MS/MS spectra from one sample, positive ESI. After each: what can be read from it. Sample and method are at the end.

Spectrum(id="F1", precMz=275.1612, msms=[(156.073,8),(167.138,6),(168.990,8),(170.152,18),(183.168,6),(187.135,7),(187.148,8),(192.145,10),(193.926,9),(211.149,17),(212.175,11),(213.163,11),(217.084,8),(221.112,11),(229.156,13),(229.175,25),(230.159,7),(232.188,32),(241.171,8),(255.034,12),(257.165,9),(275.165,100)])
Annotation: Tentative composition C17H23O3+. A better scan would help confirm this. RT 3.8 min.

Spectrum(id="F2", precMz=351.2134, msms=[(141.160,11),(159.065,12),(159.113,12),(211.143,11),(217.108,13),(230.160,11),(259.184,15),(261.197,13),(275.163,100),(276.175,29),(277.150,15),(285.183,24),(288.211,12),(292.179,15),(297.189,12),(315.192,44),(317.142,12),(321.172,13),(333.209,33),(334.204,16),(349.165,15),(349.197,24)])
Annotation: Ion formula C20H31O5+; adduct and structure open. A better scan would help confirm this. Confidence 0.95. RT 3.8 min.
Peaks:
  159.065 C7H11O4+
  217.108 C10H17O5+
  275.163 C17H23O3+
  285.183 C19H25O2+
  315.192 C20H27O3+
  321.172 C18H25O5+
  333.209 C20H29O4+

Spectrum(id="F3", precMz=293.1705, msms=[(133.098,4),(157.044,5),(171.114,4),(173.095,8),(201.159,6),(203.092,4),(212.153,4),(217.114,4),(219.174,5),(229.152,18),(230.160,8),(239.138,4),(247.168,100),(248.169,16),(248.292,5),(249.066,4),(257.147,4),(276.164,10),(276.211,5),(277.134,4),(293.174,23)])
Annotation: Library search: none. Tentative formulas, best first: C12H25N2O6+ 0.60. If right, neutral C12H24N2O6, [M+H]+. Assuming C12H25N2O6+: fragment formulas: 257.147 C12H21N2O4+, 247.168 C11H23N2O4+, 239.138 C12H19N2O3+, 229.152 C11H21N2O3+, 203.092 C9H15O5+, 201.159 C10H21N2O2+, 171.114 C8H15N2O2+, 157.044 C2H9N2O6+, 133.098 C5H13N2O2+. Precursor loses CH2O2 + H2O to 229.152. RT 3.8 min.

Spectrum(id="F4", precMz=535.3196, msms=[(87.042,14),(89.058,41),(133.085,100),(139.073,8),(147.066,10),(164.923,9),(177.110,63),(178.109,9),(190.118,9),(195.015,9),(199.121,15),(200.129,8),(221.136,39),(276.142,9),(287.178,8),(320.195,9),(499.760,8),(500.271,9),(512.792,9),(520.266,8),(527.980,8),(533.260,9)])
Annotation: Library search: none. No confident formula. By mass alone: 89.058 C4H9O2+, 87.042 C4H7O2+. RT 3.8 min.

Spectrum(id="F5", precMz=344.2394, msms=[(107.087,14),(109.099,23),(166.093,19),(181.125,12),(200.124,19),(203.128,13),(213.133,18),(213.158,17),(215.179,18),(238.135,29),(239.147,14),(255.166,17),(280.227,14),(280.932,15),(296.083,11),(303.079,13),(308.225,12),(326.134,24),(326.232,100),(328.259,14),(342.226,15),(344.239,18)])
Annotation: Tentative composition C18H34NO5+. A better scan would help confirm this. RT 3.9 min.

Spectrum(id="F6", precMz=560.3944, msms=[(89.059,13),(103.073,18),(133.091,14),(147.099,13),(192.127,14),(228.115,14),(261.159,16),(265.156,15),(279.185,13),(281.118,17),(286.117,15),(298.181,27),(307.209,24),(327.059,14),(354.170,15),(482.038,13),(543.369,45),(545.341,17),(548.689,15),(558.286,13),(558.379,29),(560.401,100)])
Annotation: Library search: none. No confident formula. Precursor loses NH3 to 543.369. By mass alone: 89.059 C4H9O2+. RT 3.9 min.

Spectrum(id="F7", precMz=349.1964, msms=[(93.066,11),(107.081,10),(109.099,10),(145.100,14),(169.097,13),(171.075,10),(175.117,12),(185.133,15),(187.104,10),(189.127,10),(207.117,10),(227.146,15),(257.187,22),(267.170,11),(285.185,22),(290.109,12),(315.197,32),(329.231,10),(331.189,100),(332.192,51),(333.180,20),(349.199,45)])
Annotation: Ion formula C20H29O5+; adduct and structure open. A better scan would help confirm this. RT 4.0 min.

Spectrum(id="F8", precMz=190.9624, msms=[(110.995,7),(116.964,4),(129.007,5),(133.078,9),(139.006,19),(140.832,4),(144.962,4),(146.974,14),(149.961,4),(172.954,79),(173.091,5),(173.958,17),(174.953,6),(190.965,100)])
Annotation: Likely inorganic or metal-containing ion. Confidence 0.80. RT 4.0 min.

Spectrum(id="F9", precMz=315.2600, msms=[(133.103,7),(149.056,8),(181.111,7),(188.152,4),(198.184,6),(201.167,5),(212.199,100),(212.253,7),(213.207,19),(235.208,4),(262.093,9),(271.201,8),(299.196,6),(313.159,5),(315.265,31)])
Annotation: Tentative composition C17H35N2O3+. A better scan would help confirm this. Confidence 0.79. RT 4.0 min.
Peaks:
  133.103 C10H13+
  198.184 C12H24NO+
  212.199 C13H26NO+
  235.208 C16H27O+
  271.201 C14H27N2O3+
  315.265 C17H35N2O3+ precursor
Candidates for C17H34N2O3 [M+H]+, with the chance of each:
  0.38 2-[3-(decanoylamino)propyl-dimethylazaniumyl]acetate, CCCCCCCCCC(=O)NCCC[N+](C)(C)CC(=O)[O-]
  0.62 not listed

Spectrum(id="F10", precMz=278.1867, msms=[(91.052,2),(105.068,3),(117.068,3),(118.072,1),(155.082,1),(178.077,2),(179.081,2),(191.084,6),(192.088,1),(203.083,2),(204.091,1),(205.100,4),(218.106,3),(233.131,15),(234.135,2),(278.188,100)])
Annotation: Tentative composition C20H24N+. A better scan would help confirm this. Confidence 0.87. RT 4.1 min.
Peaks:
  105.068 C8H9+
  117.068 C9H9+
  191.084 C15H11+
  205.100 C16H13+
  233.131 C18H17+
  278.188 C20H24N+ precursor

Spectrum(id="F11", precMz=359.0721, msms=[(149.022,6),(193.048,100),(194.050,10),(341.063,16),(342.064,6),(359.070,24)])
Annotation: C18H15O8+; most likely C18H14O8 as [M+H]+. No structure assigned. Confidence 0.78. RT 4.1 min.
Peaks:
  149.022 C8H5O3+
  193.048 C10H9O4+
  341.063 C18H13O7+
Candidates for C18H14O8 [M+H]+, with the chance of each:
  0.15 O=C(OCCOC(=O)c1ccc2c(c1)OCO2)c1ccc2c(c1)OCO2
  0.13 O=C(O)c1ccccc1C(=O)OCCOC(=O)c1ccccc1C(=O)O
  0.11 4-[2-(4-carboxybenzoyl)oxyethoxycarbonyl]benzoic acid, O=C(O)c1ccc(C(=O)OCCOC(=O)c2ccc(C(=O)O)cc2)cc1
  0.05 3-[2-(3-carboxybenzoyl)oxyethoxycarbonyl]benzoic acid, O=C(O)c1cccc(C(=O)OCCOC(=O)c2cccc(C(=O)O)c2)c1
  0.56 not listed

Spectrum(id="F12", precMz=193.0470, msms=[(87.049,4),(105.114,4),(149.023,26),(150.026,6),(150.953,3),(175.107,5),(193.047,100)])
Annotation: Ion formula C10H9O4+; adduct and structure open. A better scan would help confirm this. Confidence 0.93. RT 4.1 min.
Peaks:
  149.023 C8H5O3+

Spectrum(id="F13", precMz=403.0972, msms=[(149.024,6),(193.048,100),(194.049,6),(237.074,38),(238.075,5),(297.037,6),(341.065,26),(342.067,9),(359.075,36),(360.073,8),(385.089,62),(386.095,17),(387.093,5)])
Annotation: [M+H]+ of C20H18O9; best candidate, uncertain: O=C(O)c1ccc(C(=O)OCCOC(=O)c2ccc(C(=O)OCCO)cc2)cc1. Class: Benzene and substituted derivatives. Confidence 0.56. RT 4.2 min.
Peaks:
  149.024 C8H5O3+
  193.048 C10H9O4+
  237.074 C12H13O5+
  297.037 C16H9O6+
  341.065 C18H13O7+
  359.075 C18H15O8+
  385.089 C20H17O8+
Candidates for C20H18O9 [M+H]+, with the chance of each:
  0.56 O=C(O)c1ccc(C(=O)OCCOC(=O)c2ccc(C(=O)OCCO)cc2)cc1
  0.03 O=C(O)c1ccc(C(=O)OCCOCCOC(=O)c2ccc(C(=O)O)cc2)cc1
  0.41 not listed

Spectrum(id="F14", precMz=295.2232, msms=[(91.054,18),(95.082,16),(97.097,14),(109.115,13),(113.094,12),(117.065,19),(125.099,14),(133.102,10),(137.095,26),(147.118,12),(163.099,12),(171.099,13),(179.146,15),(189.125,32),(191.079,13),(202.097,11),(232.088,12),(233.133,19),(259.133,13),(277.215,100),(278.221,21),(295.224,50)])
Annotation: Ion formula C18H31O3+; adduct and structure open. A better scan would help confirm this. RT 4.2 min.

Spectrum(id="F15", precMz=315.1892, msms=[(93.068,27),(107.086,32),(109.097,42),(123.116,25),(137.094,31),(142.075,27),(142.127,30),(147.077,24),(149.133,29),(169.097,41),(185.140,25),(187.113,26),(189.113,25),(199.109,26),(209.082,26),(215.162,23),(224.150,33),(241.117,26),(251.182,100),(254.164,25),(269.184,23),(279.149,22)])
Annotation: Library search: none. No confident formula. Precursor loses CH2O2 to 269.184. By mass alone: 149.133 C11H17+. RT 4.2 min.

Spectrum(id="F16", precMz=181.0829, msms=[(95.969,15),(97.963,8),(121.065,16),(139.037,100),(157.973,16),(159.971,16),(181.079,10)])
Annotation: C8H14NaO3+; most likely C8H14O3 as [M+Na]+. No structure assigned. Confidence 0.70. RT 4.2 min.
Peaks:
  121.065 C8H9O+
  139.037 C5H8NaO3+
Candidates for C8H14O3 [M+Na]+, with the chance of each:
  0.41 Propyl levulinate, CCCOC(=O)CCC(C)=O
  0.59 not listed

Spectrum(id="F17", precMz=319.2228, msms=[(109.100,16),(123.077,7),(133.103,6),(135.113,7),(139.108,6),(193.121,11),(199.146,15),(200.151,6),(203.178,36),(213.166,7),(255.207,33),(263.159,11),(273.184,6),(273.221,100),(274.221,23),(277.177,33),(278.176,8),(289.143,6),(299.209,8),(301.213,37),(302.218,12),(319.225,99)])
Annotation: C20H31O3+; most likely C20H30O3 as [M+H]+. No structure assigned. A better scan would help confirm this. Confidence 0.82. RT 4.3 min.
Peaks:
  109.100 C8H13+
  133.103 C10H13+
  193.121 C12H17O2+
  199.146 C15H19+
  203.178 C15H23+
  213.166 C16H21+
  273.184 C18H25O2+
  273.221 C19H29O+
  277.177 C17H25O3+
  301.213 C20H29O2+
  319.225 C20H31O3+ precursor
Candidates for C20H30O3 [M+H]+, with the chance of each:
  0.21 Isosteviol, CC12CCC3C(CCC4C(C)(C(=O)O)CCCC34C)(CC1=O)C2
  0.79 not listed

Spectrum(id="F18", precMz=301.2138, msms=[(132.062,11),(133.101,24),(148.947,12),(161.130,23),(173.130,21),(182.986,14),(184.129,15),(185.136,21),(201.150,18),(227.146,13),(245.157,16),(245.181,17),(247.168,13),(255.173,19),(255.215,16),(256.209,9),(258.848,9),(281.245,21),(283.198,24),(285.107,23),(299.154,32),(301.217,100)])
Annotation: Tentative composition C20H29O2+. A better scan would help confirm this. Much of the strong signal is not assigned to this ion. RT 4.3 min.

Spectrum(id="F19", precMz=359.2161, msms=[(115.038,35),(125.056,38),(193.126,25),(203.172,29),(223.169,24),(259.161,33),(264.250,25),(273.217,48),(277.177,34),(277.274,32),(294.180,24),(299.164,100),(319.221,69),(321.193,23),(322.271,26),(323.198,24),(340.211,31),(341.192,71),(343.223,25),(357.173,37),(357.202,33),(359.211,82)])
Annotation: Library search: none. No confident formula. Precursor loses C3H2O3 to 273.217. RT 4.3 min.

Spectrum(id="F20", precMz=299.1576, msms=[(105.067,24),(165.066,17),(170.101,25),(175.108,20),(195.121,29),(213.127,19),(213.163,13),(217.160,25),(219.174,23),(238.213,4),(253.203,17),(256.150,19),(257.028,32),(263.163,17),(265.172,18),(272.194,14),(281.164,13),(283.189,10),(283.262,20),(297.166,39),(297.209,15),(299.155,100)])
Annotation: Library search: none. No confident formula. Precursor loses H2S to 265.172, HNCO to 256.150. RT 4.3 min.

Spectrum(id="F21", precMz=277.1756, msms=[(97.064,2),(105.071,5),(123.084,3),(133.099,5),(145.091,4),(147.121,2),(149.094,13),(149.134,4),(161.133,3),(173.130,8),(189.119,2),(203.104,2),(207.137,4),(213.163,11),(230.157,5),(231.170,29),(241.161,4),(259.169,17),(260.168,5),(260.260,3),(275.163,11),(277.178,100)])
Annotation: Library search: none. No confident formula. Precursor loses CH2O2 to 231.170. By mass alone: 149.134 C11H17+. RT 4.3 min.

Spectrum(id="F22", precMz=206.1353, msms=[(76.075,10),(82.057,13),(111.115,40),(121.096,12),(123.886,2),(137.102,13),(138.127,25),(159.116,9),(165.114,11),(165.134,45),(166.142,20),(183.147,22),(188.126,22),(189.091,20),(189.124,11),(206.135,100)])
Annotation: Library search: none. No confident formula. Precursor loses H2O to 188.126. By mass alone: 76.075 C3H10NO+. RT 4.3 min.

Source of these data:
Organism or sample type: Homo sapiens
MS platform: maXis
Preparation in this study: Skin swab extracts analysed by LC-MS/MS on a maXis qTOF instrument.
Material: skin swab extract
Project: skin swabs
